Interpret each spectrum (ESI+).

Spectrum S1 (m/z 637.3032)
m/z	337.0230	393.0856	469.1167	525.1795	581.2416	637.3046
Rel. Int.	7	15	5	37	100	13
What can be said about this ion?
Unknown. RT = 1312 s

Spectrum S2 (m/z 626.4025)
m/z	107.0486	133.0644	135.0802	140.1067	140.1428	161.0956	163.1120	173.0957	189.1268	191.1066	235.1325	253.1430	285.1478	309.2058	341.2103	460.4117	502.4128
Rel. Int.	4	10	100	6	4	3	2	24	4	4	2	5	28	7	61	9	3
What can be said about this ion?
By mass alone: 140.1067 C8H14NO+, 135.0802 C9H11O+. RT = 1309 s

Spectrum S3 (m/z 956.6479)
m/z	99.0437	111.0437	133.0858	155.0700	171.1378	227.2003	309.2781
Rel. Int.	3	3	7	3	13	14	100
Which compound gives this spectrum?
By mass alone: 171.1378 C10H19O2+, 133.0858 C6H13O3+. RT = 1408 s

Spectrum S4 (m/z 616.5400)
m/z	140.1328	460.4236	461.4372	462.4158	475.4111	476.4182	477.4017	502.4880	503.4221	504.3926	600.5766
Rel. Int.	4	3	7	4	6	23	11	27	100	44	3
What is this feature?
Reads as inorganic or metal-containing ion. This scan alone may not settle the call. RT = 1319 s

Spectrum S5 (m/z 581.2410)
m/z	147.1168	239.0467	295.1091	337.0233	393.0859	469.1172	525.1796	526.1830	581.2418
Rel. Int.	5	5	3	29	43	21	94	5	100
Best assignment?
By mass alone: 147.1168 C11H15+. RT = 1359 s

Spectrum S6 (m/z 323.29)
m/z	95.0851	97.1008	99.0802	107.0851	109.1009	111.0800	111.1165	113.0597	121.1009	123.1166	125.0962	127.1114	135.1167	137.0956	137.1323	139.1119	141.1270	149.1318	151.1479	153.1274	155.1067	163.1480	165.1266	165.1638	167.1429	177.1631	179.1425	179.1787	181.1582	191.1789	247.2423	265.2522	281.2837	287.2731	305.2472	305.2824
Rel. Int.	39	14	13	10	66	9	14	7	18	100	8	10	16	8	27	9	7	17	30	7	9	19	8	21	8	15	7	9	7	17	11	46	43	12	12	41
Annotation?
By mass alone: 123.1166 C9H15+, 121.1009 C9H13+, 113.0597 C6H9O2+, 111.1165 C8H15+, 111.0800 C7H11O+, 109.1009 C8H13+, 107.0851 C8H11+, 99.0802 C6H11O+, 97.1008 C7H13+, 95.0851 C7H11+. RT = 1294 s

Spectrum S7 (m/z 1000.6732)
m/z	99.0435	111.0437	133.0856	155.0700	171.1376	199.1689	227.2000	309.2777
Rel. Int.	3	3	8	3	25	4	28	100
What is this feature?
By mass alone: 171.1376 C10H19O2+, 133.0856 C6H13O3+. RT = 1344 s

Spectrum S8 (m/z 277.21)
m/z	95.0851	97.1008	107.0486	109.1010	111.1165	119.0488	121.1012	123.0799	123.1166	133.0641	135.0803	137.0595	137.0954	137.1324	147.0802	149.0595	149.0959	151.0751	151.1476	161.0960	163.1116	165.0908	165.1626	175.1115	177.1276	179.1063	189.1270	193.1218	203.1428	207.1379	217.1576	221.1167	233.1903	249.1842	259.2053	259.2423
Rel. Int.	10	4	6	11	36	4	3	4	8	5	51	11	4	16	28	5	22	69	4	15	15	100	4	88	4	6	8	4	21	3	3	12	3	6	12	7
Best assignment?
By mass alone: 111.1165 C8H15+. RT = 1342 s

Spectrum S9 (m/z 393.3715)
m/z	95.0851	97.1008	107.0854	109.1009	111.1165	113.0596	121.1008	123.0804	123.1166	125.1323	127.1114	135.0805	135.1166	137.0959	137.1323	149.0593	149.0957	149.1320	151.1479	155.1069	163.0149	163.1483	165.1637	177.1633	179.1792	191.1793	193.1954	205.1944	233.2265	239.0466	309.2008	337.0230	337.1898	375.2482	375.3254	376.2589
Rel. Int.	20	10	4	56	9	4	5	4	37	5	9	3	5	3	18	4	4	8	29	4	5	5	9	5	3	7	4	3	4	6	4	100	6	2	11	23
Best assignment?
By mass alone: 165.1637 C12H21+, 151.1479 C11H19+, 149.1320 C11H17+, 137.1323 C10H17+, 135.1166 C10H15+, 127.1114 C8H15O+, 123.1166 C9H15+, 121.1008 C9H13+, 111.1165 C8H15+, 109.1009 C8H13+, 97.1008 C7H13+, 95.0851 C7H11+. RT = 1399 s

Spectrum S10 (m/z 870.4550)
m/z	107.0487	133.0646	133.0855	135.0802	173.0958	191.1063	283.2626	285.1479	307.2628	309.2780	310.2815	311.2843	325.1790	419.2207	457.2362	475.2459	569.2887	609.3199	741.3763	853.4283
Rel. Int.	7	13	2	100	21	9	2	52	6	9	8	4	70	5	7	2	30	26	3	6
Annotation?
By mass alone: 135.0802 C9H11O+, 107.0487 C7H7O+. RT = 1302 s

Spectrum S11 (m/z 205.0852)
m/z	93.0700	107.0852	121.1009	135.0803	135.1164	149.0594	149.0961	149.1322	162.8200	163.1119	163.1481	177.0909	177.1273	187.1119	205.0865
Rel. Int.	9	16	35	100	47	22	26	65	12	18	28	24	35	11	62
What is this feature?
By mass alone: 149.0961 C10H13O+, 135.0803 C9H11O+, 121.1009 C9H13+, 107.0852 C8H11+, 93.0700 C7H9+. RT = 1326 s

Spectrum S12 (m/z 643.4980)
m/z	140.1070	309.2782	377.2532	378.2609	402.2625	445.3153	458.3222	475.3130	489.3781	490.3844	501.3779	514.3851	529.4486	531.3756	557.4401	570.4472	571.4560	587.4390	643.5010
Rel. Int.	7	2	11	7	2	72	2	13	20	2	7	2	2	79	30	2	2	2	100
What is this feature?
By mass alone: 140.1070 C8H14NO+. RT = 1329 s

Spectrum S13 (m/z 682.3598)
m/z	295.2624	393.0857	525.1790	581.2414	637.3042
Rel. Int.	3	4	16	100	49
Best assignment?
No annotation. RT = 1348 s

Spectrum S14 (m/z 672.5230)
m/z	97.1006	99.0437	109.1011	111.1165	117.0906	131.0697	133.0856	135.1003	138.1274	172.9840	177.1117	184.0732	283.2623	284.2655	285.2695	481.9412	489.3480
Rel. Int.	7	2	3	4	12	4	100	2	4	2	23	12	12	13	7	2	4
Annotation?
By mass alone: 133.0856 C6H13O3+, 117.0906 C6H13O2+, 97.1006 C7H13+. RT = 1363 s

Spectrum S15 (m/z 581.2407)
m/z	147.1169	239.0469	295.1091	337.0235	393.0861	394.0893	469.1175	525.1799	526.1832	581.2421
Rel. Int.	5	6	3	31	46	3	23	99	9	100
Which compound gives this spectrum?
By mass alone: 147.1169 C11H15+. RT = 1300 s

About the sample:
Species: Homo sapiens
Acquired on: LTQ Orbitrap Velos
Material: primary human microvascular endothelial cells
Time: 0 h
Method: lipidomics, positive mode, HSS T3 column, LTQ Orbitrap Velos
Extract: MPLEx chloroform phase (lipids)
Treatment: icMERS-CoV infection
Data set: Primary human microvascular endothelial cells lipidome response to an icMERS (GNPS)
Tags: omics, lipidomics, MERS-CoV
